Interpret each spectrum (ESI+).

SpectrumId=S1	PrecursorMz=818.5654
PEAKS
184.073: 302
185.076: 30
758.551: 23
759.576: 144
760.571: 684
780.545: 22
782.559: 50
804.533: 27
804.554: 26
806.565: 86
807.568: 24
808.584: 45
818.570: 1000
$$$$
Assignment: Best ion formula, uncertain: C47H81NO8P+. Elutes at 6.1 min.

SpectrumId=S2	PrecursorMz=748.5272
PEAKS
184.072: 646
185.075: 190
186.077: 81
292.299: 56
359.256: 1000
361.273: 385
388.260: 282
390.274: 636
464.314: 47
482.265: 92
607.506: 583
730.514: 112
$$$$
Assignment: The ion is C43H75NO7P+. Elutes at 6.4 min.

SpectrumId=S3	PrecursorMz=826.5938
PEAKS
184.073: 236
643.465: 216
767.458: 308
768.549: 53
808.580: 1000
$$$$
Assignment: Best ion formula, uncertain: C46H85NO9P+. Another ion of the same compound would help confirm this. Elutes at 5.6 min.

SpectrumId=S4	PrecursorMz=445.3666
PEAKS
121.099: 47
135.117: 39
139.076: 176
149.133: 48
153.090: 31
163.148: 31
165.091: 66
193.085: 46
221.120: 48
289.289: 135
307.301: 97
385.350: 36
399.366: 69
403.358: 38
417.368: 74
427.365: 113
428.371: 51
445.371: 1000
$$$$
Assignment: The ion is C29H49O3+. Elutes at 6.0 min.

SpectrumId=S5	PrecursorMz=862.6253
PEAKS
264.268: 200 (C18H34N+)
502.497: 106 (C34H64NO+)
520.508: 831 (C34H66NO2+)
538.518: 145 (C34H68NO3+)
682.559: 43 (C40H76NO7+)
844.611: 973 (C46H86NO12+ (loss of H2O))
862.620: 1000 (C46H88NO13+ (precursor))
$$$$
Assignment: A weak lead: Hex2Cer 34:1;O2, C46H87NO13, [M+H]+. (p = 0.67). Elutes at 5.9 min.

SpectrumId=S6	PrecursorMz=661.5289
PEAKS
264.269: 112 (C18H34N+)
280.264: 56 (C18H34NO+)
502.495: 428
520.507: 1000 (C34H66NO2+)
600.478: 89 (C34H67NO5P+ (loss of C2H7NO))
643.521: 153 (C36H72N2O5P+ (loss of H2O))
661.530: 694 (C36H74N2O6P+ (precursor))
$$$$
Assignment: Probably PE-Cer 34:1;O2, C36H73N2O6P, as [M+H]+. (p = 0.73). Elutes at 5.9 min.

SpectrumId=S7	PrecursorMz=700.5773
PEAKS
252.268: 40 (C17H34N+)
264.268: 409 (C18H34N+)
282.279: 40
502.500: 119 (C34H64NO+)
504.510: 40
520.508: 496 (C34H66NO2+)
538.520: 62 (C34H68NO3+)
682.562: 1000 (C40H76NO7+ (loss of H2O))
683.486: 34
700.573: 285 (C40H78NO8+ (precursor))
$$$$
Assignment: A weak lead: HexCer 34:1;O2, C40H77NO8, [M+H]+. (p = 0.54). Elutes at 6.2 min.

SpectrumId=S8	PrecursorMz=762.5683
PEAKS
184.072: 1000 (C9H12O4+•)
337.271: 88
413.264: 59 (C19H42O7P+)
573.476: 79
579.488: 107 (C36H68O3P+)
621.489: 810 (C34H70O7P+)
703.486: 133
704.567: 180
745.442: 42
745.542: 95 (C41H78O9P+ (loss of NH3))
$$$$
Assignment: Best ion formula, uncertain: C41H81NO9P+. (p = 0.65). Elutes at 5.6 min.

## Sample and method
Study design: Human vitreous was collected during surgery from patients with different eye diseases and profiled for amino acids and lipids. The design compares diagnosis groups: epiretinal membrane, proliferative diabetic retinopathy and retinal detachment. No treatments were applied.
Run type: pooled QC
Method: positive mode
Data set: Metabolomics Workbench ST000699 - GNPS - Human vitreous amino acid & lipid analysis
Repository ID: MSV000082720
